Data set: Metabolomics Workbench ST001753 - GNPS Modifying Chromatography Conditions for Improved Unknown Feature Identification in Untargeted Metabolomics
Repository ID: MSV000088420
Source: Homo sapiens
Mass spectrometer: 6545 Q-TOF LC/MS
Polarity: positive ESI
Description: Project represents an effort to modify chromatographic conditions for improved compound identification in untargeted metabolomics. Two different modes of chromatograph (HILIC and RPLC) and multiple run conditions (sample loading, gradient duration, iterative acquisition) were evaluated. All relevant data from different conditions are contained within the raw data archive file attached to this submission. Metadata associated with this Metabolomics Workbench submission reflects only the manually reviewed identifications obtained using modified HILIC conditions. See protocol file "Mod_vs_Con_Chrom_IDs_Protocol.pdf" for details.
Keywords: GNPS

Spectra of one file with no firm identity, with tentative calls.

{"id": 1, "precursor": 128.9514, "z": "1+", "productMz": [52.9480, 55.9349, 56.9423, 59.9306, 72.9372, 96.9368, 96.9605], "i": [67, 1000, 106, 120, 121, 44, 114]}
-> Reads as inorganic or metal-containing ion.

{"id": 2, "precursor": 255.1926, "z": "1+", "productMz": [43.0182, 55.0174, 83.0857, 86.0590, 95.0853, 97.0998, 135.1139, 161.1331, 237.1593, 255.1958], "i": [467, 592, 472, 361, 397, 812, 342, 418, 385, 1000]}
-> Small ions: 55.0174 C3H3O+, 43.0182 C2H3O+. No confident formula. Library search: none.

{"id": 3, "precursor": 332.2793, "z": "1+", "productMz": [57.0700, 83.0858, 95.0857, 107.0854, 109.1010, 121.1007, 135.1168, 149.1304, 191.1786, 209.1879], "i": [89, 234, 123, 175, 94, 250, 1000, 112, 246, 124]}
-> Likely formula C18H34O4 ([M+NH4]+, ion C18H38NO4+).
Structure candidates for C18H34O4 [M+NH4]+, most likely first: CC(C)CC(C)(C#CC(C)(CC(C)C)OCCO)OCCO 0.29; something else 0.71
Annotated peaks: 57.0700 C4H9+; 83.0858 C6H11+; 95.0857 C7H11+; 107.0854 C8H11+; 109.1010 C8H13+; 121.1007 C9H13+; 135.1168 C10H15+ (C8H23NO4 lost)

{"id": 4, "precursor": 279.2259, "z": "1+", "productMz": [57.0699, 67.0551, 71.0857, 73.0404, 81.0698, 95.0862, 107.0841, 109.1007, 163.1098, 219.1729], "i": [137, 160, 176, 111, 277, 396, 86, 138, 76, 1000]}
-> Small ions: 71.0857 C5H11+, 57.0699 C4H9+. No confident formula. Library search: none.

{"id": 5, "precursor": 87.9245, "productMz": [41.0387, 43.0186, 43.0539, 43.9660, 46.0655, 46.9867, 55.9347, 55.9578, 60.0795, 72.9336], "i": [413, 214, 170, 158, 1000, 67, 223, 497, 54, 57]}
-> No confident formula. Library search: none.

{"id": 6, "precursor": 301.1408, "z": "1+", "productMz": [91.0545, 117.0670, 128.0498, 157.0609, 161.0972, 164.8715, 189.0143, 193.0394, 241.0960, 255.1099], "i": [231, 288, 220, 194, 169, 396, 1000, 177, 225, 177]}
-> Best ion formula, uncertain: C16H22NaO4+.

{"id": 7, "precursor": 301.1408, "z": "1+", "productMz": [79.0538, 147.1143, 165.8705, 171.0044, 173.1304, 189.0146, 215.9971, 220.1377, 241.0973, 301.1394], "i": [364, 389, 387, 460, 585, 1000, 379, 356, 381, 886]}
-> The ion is C16H22NaO4+.

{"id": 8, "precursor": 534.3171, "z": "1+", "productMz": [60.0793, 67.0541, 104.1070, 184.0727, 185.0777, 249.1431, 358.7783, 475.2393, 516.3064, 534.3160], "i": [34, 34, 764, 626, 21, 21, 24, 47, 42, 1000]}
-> Likely the lipid PC 18:2 (C26H48NO8P, [M+H]+).
Annotated peaks: 67.0541 C5H7+; 104.1070 C5H14NO+; 184.0727 C5H15NO4P+; 516.3064 C26H47NO7P+ (H2O lost); 534.3160 C26H49NO8P+ (precursor)

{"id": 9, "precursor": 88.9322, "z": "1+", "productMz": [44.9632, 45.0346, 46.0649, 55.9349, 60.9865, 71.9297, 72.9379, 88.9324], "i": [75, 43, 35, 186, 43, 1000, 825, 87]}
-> Reads as inorganic or metal-containing ion.

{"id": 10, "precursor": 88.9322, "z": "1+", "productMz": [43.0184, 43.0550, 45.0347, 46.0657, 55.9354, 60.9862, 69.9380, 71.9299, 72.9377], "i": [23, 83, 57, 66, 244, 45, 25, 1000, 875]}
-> Reads as inorganic or metal-containing ion.

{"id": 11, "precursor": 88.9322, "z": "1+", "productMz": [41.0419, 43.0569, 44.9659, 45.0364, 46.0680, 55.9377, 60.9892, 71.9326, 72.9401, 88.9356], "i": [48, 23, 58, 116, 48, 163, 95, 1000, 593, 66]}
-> Reads as inorganic or metal-containing ion.

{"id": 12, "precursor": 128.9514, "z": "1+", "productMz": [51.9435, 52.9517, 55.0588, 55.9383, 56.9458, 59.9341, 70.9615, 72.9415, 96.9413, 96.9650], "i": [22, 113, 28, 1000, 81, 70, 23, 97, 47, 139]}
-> Reads as inorganic or metal-containing ion.

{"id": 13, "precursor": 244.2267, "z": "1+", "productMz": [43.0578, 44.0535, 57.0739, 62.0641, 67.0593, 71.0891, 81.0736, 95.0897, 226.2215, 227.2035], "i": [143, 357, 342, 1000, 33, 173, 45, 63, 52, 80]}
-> Best ion formula, uncertain: C14H30NO2+. The call may need more than this one scan. Some main peaks are unassigned, so the spectrum may be mixed.

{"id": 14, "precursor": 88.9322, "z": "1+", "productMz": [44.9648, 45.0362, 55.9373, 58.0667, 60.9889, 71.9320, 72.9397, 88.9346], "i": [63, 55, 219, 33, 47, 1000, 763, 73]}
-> Reads as inorganic or metal-containing ion.

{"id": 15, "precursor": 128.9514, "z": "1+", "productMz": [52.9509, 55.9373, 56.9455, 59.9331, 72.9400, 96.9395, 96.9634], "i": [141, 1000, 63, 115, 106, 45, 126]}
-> Reads as inorganic or metal-containing ion.
